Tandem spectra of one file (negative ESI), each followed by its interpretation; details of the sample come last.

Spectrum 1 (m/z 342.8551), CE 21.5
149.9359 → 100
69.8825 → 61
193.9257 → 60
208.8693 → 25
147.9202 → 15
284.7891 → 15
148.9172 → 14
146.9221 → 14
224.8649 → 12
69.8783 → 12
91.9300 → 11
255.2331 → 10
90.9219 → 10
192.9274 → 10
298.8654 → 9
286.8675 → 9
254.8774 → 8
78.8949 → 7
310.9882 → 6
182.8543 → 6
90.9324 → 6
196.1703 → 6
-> Likely inorganic or metal-containing ion. RT 6.6 min.

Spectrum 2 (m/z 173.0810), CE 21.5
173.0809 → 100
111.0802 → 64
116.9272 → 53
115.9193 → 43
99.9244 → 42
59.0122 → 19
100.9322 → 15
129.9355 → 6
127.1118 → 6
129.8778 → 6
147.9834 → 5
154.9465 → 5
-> Likely inorganic or metal-containing ion. RT 6.6 min.

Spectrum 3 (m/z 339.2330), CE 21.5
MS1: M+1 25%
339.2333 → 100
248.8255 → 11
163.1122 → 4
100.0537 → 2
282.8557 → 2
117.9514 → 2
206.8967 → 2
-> The ion is C23H31O2-. A better scan would help confirm this. RT 6.6 min.

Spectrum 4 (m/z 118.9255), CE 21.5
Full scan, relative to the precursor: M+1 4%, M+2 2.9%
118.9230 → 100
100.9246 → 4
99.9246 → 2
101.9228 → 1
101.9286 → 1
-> Likely inorganic or metal-containing ion. RT 6.6 min.

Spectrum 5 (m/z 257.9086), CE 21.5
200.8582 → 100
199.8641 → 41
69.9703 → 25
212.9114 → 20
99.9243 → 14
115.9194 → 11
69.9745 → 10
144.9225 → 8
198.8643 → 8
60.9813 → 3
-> Likely inorganic or metal-containing ion. RT 6.6 min.

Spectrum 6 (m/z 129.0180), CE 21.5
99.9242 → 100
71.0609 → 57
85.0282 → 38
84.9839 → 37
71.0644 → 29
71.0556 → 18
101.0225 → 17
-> Likely inorganic or metal-containing ion. A better scan would help confirm this. The spectrum may be mixed. RT 6.5 min.

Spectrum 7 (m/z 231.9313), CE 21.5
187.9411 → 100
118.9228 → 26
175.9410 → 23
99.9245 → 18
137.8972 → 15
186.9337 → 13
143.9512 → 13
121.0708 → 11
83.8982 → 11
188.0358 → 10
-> Likely inorganic or metal-containing ion. RT 6.5 min.

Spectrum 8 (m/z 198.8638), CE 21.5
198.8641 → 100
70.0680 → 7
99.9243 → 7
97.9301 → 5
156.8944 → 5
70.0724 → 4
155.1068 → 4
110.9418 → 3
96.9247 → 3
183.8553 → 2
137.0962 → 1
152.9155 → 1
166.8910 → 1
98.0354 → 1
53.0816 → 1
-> Likely inorganic or metal-containing ion. RT 6.5 min.

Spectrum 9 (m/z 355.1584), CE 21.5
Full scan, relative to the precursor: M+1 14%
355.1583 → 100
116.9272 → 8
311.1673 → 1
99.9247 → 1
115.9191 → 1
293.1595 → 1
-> Probably not a sample metabolite as such: iron adduct ion, FeC17H31O4-. RT 6.6 min.

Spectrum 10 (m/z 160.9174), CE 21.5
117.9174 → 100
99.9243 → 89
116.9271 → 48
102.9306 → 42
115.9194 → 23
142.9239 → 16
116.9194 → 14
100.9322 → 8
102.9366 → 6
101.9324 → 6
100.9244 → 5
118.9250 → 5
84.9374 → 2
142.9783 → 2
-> Likely inorganic or metal-containing ion. The spectrum may be mixed. RT 6.5 min.

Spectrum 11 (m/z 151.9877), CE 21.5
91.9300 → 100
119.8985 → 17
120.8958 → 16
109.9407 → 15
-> Likely inorganic or metal-containing ion. RT 6.5 min.

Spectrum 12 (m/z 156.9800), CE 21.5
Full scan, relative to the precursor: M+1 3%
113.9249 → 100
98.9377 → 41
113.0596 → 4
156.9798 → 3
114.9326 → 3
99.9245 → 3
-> Likely inorganic or metal-containing ion. RT 6.6 min.

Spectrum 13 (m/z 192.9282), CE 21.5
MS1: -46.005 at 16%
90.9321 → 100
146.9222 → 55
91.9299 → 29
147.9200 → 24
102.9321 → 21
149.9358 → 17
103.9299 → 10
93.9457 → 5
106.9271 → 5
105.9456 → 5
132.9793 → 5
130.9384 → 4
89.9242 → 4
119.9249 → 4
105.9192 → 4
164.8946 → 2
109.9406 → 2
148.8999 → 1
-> Likely inorganic or metal-containing ion. RT 6.5 min.

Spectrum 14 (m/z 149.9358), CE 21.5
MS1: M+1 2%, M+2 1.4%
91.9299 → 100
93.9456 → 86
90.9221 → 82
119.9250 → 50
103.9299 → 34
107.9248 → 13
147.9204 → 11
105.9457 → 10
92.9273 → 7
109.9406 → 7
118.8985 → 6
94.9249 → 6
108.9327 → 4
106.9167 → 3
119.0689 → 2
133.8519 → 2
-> Likely inorganic or metal-containing ion. RT 6.5 min.

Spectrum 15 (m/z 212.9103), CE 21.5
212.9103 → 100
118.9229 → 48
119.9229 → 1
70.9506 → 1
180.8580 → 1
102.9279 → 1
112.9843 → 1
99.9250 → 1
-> Likely inorganic or metal-containing ion. RT 6.6 min.

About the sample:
Species: Solanum lycopersicum
Instrument: Thermo Q Exactive Plus Orbitrap
Strain: Moneymaker
Method: C30 reversed phase, negative mode
Extract: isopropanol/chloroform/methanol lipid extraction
Material: roots
Treatment: control (no waterlogging)
This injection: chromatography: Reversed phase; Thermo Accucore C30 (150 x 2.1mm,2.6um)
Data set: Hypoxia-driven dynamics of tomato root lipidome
